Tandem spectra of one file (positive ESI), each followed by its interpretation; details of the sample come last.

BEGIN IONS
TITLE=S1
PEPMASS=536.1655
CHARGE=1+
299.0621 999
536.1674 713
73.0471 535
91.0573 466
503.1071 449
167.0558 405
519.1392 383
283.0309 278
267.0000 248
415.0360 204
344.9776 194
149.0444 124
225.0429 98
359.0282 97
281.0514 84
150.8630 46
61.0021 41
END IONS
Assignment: Likely siloxane background ion. (p = 0.95). It comes off at 21.1 min.

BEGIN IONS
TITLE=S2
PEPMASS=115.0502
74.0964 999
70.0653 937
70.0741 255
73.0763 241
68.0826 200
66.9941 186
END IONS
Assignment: Ion formula probably C4H7N2O2+. A better scan would help confirm this. It comes off at 21.1 min.

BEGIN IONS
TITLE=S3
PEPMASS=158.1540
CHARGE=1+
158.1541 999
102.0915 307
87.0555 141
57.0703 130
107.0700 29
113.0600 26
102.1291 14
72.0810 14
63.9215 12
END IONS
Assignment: C9H20NO+; most likely C9H19NO as [M+H]+. No structure assigned. (p = 0.77). It comes off at 21.2 min.
Peak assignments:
m/z 158.1541 precursor
m/z 102.0915 C5H12NO+
m/z 72.0810 C4H10N+
m/z 57.0703 C4H9+

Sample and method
Sample origin: Camellia sinensis
Acquired on: Thermo Q-Exactive Focus
Factory: Guangxi Wuzhou Maosheng Tea Industry Co. Ltd
Material: dark tea leaves
Treatment: Liubao tea
Time: 6 years storage
Project: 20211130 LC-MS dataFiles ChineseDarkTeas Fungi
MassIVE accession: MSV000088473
